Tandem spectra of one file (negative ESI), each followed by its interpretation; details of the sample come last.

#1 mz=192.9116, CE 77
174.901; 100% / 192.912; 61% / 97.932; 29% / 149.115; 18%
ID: Likely inorganic or metal-containing ion. A better scan would help confirm this. Confidence 0.78. Observed at 1175 s.

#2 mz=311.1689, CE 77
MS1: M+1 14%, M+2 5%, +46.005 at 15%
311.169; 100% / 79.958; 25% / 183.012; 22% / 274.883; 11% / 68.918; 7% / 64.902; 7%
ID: C17H27O3S-; most likely C17H28O3S as [M-H]-. No structure assigned. Likely class: Benzene and substituted derivatives. Confidence 0.88. Observed at 1175 s.
Candidates for C17H28O3S [M-H]-, with the chance of each: C11-LAS, CCCCCCC(CCCC)c1ccc(S(=O)(=O)O)cc1 (6%); 4-undecylbenzenesulfonic acid, CCCCCCCCCCCc1ccc(S(=O)(=O)O)cc1 (5%); 4-undecan-3-ylbenzenesulfonic acid, CCCCCCCCC(CC)c1ccc(S(=O)(=O)O)cc1 (4%); something else (85%)
Peak formulas, by exact mass: m/z 183.012 C8H7O3S-; m/z 311.169 C17H27O3S- precursor

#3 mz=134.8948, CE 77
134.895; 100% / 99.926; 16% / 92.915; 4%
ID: Likely inorganic or metal-containing ion. A better scan would help confirm this. Confidence 0.78. Observed at 1175 s.

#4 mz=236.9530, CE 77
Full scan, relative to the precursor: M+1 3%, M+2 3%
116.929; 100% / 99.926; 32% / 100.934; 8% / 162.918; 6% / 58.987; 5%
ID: Likely inorganic or metal-containing ion. A better scan would help confirm this. Confidence 0.78. Observed at 1176 s.

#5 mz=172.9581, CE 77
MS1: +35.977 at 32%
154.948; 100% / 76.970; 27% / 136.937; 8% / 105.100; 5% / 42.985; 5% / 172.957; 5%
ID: Tentative composition C2H5O5S2-. A better scan would help confirm this. Confidence 0.70. Observed at 1176 s.
Peak formulas, by exact mass: m/z 76.970 CHO2S- loss of CH4O3S; m/z 136.937 C2HO3S2- loss of 2 H2O; m/z 154.948 C2H3O4S2- loss of H2O; m/z 172.957 C2H5O5S2- precursor

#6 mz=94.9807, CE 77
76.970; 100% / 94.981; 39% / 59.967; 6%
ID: The ion is CH3O3S-. A better scan would help confirm this. Confidence 0.92. Observed at 1176 s.
Peak formulas, by exact mass: m/z 76.970 CHO2S- loss of H2O; m/z 94.981 CH3O3S- precursor

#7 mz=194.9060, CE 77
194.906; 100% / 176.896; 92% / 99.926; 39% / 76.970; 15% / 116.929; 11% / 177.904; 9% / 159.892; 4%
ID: Likely inorganic or metal-containing ion. Confidence 0.80. Observed at 1177 s.

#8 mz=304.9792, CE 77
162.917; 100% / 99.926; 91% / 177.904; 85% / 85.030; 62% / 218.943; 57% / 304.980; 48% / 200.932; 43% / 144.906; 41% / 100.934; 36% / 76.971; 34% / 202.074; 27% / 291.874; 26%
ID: Likely inorganic or metal-containing ion. Confidence 0.80. Observed at 1177 s.

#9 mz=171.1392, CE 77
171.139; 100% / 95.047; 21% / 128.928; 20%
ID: The ion is C10H19O2-. A better scan would help confirm this. The spectrum may be mixed. Observed at 1177 s.

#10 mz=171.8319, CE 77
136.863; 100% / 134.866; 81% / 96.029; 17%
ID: Likely inorganic or metal-containing ion. A better scan would help confirm this. Confidence 0.78. The spectrum may be mixed. Observed at 1177 s.

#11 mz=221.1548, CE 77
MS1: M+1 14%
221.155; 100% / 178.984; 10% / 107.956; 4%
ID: Tentative composition C14H21O2-. A better scan would help confirm this. Observed at 1177 s.

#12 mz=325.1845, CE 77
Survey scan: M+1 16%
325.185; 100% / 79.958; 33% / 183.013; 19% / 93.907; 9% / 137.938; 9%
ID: C18H29O3S-; most likely C18H30O3S as [M-H]-. No structure assigned. Likely class: Benzene and substituted derivatives. Confidence 0.84. Observed at 1177 s.
Candidates for C18H30O3S [M-H]-, with the chance of each: 2-dodecylbenzenesulfonic acid, CCCCCCCCCCCCc1ccccc1S(=O)(=O)O (30%); Dodecylbenzenesulfonic acid, CCCCCCCCCCCCc1ccc(S(=O)(=O)O)cc1 (4%); 4-dodecan-3-ylbenzenesulfonic acid, CCCCCCCCCC(CC)c1ccc(S(=O)(=O)O)cc1 (4%); something else (62%)
Peak formulas, by exact mass: m/z 183.013 C8H7O3S-; m/z 325.185 C18H29O3S- precursor

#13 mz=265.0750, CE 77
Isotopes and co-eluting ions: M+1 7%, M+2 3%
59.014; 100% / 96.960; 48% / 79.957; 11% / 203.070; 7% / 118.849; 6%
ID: Tentative composition C10H17O6S-. A better scan would help confirm this. Confidence 0.87. Observed at 1178 s.
Peak formulas, by exact mass: m/z 59.014 C2H3O2-; m/z 96.960 HO4S-

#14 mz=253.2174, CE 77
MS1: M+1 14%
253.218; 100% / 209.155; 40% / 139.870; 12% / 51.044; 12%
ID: Tentatively the lipid FA 16:1 (C16H30O2, [M-H]-). Confidence 0.52. Observed at 1178 s.
Peak formulas, by exact mass: m/z 209.155 C13H21O2- loss of C3H8; m/z 253.218 C16H29O2- precursor

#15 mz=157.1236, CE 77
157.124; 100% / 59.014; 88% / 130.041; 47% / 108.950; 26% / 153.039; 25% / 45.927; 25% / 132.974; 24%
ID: C9H17O2-; most likely C9H18O2 as [M-H]-. No structure assigned. The spectrum may be mixed. Observed at 1178 s.

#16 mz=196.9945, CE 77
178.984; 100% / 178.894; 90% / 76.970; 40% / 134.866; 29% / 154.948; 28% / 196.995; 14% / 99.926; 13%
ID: Likely inorganic or metal-containing ion. Confidence 0.80. The spectrum may be mixed. Observed at 1178 s.

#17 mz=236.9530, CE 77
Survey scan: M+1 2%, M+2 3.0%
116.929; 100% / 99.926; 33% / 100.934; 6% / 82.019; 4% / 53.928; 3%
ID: Likely inorganic or metal-containing ion. A better scan would help confirm this. Confidence 0.78. Observed at 1180 s.

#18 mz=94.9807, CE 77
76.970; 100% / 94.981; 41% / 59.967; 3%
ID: The ion is CH3O3S-. A better scan would help confirm this. Confidence 0.90. Observed at 1180 s.
Candidates for CH4O3S [M-H]-, with the chance of each: Methanesulfonic acid, CS(=O)(=O)O (15%); C=S(=O)(O)O (3%); something else (82%)
Peak formulas, by exact mass: m/z 76.970 CHO2S- loss of H2O; m/z 94.981 CH3O3S- precursor

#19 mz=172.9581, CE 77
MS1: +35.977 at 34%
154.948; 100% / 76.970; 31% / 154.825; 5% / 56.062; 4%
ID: Likely inorganic or metal-containing ion. A better scan would help confirm this. Confidence 0.78. Observed at 1180 s.

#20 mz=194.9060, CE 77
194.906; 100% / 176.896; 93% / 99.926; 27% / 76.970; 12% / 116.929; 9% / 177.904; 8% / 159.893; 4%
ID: Likely inorganic or metal-containing ion. Confidence 0.80. Observed at 1180 s.

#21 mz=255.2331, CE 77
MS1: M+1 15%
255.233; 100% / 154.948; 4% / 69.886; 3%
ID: The ion is C16H31O2-. A better scan would help confirm this. Observed at 1180 s.

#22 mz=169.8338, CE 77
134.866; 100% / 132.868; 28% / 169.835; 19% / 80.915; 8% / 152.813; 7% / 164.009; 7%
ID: Likely inorganic or metal-containing ion. A better scan would help confirm this. Confidence 0.78. Observed at 1180 s.

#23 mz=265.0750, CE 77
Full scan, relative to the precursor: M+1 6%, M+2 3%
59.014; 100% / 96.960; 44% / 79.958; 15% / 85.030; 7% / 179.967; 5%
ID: C10H17O6S-; most likely C10H18O6S as [M-H]-. No structure assigned. A better scan would help confirm this. Confidence 0.72. Observed at 1181 s.
Peak formulas, by exact mass: m/z 59.014 C2H3O2-; m/z 85.030 C4H5O2-; m/z 96.960 HO4S-

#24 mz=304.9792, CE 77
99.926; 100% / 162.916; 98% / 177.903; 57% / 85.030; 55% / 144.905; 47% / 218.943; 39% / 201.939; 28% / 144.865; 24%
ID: Likely inorganic or metal-containing ion. Confidence 0.80. Observed at 1181 s.

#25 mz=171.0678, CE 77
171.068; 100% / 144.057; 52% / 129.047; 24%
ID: C9H7N4-; most likely C9H8N4 as [M-H]-. No structure assigned. A better scan would help confirm this. Confidence 0.84. The spectrum may be mixed. Observed at 1182 s.
Peak formulas, by exact mass: m/z 144.057 C8H6N3- loss of HCN; m/z 171.068 C9H7N4- precursor

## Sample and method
Species: Escherichia coli
MS platform: Thermo Orbitrap Exploris 240
Preparation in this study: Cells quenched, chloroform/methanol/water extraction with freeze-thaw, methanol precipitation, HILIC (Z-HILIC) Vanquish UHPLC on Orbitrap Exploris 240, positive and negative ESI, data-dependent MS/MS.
Dose: 4x MIC
Material: bacterial cell pellet
Time: 0 h
Strain: clinical isolate
Data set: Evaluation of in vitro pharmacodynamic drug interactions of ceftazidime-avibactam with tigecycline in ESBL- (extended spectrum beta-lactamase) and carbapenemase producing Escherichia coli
